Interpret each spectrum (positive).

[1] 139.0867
95.0474(24)(C6H7O+)  118.9133(12)  122.0582(4)(C7H8NO+)  139.0863(100)(C7H11N2O+ (precursor))
-> Ion C7H11N2O+, likely [M+H]+ of C7H10N2O; structure open. Retention 4.2 min.
Candidates for C7H10N2O [M+H]+, with the chance of each: 3-(hydrazinylmethyl)phenol, NNCc1cccc(O)c1 14%; (4-methoxyphenyl)hydrazine, COc1ccc(NN)cc1 5%; 2,3,3a,4-tetrahydro-1,3-benzoxazol-2-amine, NC1NC2CC=CC=C2O1 3%; something else 78%

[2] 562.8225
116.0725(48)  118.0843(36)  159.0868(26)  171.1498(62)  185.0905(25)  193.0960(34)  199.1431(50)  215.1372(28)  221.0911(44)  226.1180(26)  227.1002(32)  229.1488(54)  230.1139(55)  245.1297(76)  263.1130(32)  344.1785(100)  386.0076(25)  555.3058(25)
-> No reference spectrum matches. Formula: undetermined. Small ions: 118.0843 C5H12NO2+. Retention 4.2 min.

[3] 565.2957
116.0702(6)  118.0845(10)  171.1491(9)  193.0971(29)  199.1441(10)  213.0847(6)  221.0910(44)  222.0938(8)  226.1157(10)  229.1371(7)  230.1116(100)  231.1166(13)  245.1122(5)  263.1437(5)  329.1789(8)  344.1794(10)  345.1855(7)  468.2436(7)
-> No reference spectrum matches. Formula: undetermined. Small ions: 118.0845 C5H12NO2+, 116.0702 C5H10NO2+. Retention 4.2 min.

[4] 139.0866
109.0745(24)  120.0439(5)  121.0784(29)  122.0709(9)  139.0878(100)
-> Composition C7H11N2O+; not identified further. A better scan would help confirm this. Retention 4.3 min.

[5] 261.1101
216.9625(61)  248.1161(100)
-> Tentative composition C15H17O4+. A better scan would help confirm this. Retention 4.3 min.

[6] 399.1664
86.0996(13)  143.1171(13)(C7H15N2O+)  167.0602(16)(C11H7N2+)  187.1101(12)  198.0574(14)  202.0366(14)  229.1548(47)  248.1152(23)  258.0512(12)(C12H8N3O4+)  260.0518(15)  266.1266(100)(C16H16N3O+)  267.1284(30)  294.1213(40)(C17H16N3O2+)  295.0836(12)(C15H11N4O3+)  325.1403(12)  375.9243(12)  397.1890(15)  399.1635(23)(C20H23N4O5+ (precursor))
-> Ion C20H23N4O5+, likely [M+H]+ of C20H22N4O5; structure open. A better scan would help confirm this. Retention 4.3 min.
Candidates for C20H22N4O5 [M+H]+, with the chance of each: CC(C)C(NC(=O)c1cc2c(cn1)[nH]c1ccccc12)C(=O)NC(CO)C(=O)O (in silico) 18%; something else 82%

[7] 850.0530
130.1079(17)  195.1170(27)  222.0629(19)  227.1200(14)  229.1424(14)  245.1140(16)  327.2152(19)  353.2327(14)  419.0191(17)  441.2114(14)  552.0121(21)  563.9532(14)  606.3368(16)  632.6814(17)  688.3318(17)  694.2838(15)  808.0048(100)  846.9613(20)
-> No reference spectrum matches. Formula: undetermined. Mass differences fit C3H6 to 808.0048. Retention 4.5 min.

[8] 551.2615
118.0881(5)  140.0477(5)(C10H6N+)  167.0617(9)(C11H7N2+)  185.0662(7)(C6H9N4O3+)  195.0621(4)  199.1443(5)(C10H19N2O2+)  213.0891(7)  230.1088(4)  240.1444(4)  240.9301(4)  244.1289(22)(C10H18N3O4+)  280.1444(75)(C17H18N3O+)  281.1451(16)  308.1400(100)  309.1427(22)  324.1499(6)(C22H18N3+)  462.0024(4)  551.2552(6)(C28H35N6O6+ (precursor))
-> Ion C28H35N6O6+, likely [M+H]+ of C28H34N6O6; structure open. Class: Carboxylic acids and derivatives. A better scan would help confirm this. Retention 4.5 min.

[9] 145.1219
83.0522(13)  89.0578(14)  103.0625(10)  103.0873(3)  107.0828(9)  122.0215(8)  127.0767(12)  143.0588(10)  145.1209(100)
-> Ion C8H17O2+, likely [M+H]+ of C8H16O2; structure open. Retention 4.6 min.

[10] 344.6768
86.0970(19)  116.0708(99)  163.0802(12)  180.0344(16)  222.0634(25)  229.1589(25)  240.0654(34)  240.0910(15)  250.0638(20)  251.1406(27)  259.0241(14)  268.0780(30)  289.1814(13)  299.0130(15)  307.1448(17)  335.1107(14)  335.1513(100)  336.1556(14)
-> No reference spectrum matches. Formula: undetermined. Small ions: 116.0708 C5H10NO2+, 86.0970 C5H12N+. Retention 4.7 min.

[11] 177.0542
115.0570(5)  135.0713(7)  149.0224(100)(C8H5O3+)  177.0533(32)(C10H9O3+ (precursor))
-> Tentative composition C10H9O3+. Retention 4.7 min.
Candidates for C10H10O4 [M+H-H2O]+, with the chance of each: Monoethyl phthalate, CCOC(=O)c1ccccc1C(=O)O 28%; something else 72%

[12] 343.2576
98.0622(5)  112.0759(50)(C6H10NO+)  113.0793(8)  115.0659(5)  115.0866(4)(C5H11N2O+)  116.0927(7)  129.1039(14)(C6H13N2O+)  132.1000(6)(C6H14NO2+)  173.1321(5)(C13H17+)  175.1063(100)(C7H15N2O3+)  176.1069(5)  211.1362(5)  219.0857(6)  225.0320(4)  230.1465(4)  303.0267(5)  325.2442(25)(C18H33N2O3+)  343.2578(68)(C18H35N2O4+ (precursor))
-> Tentative composition C18H35N2O4+. A better scan would help confirm this. Retention 4.7 min.

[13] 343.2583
112.0741(43)(C6H10NO+)  132.0989(27)  133.0676(20)  147.1060(15)  175.1090(100)(C7H15N2O3+)  183.0590(15)  215.1384(9)(C10H19N2O3+)  240.1639(18)  267.0921(11)  267.2030(10)  275.1859(13)  283.2210(13)  293.0927(9)  325.2466(52)(C18H33N2O3+)  327.1785(15)  330.1727(14)  338.2033(13)  343.2587(57)(C18H35N2O4+ (precursor))
-> Tentative composition C18H35N2O4+. A better scan would help confirm this. Retention 4.7 min.

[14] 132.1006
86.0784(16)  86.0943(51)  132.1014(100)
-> Composition C6H14NO2+; not identified further. A better scan would help confirm this. Retention 4.7 min.

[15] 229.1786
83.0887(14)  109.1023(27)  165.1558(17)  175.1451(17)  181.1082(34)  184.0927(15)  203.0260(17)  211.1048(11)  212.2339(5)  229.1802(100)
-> Tentative composition C13H25O3+. A better scan would help confirm this. Retention 4.8 min.

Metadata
Source: Staphylococcus epidermidis
Acquired on: maXis
Medium: Tryptic Soy Broth
Extract: methanol
Setting: healthy human skin isolate
Material: bacterial culture supernatant extract
Project: Staphylococcus healthy skin isolates
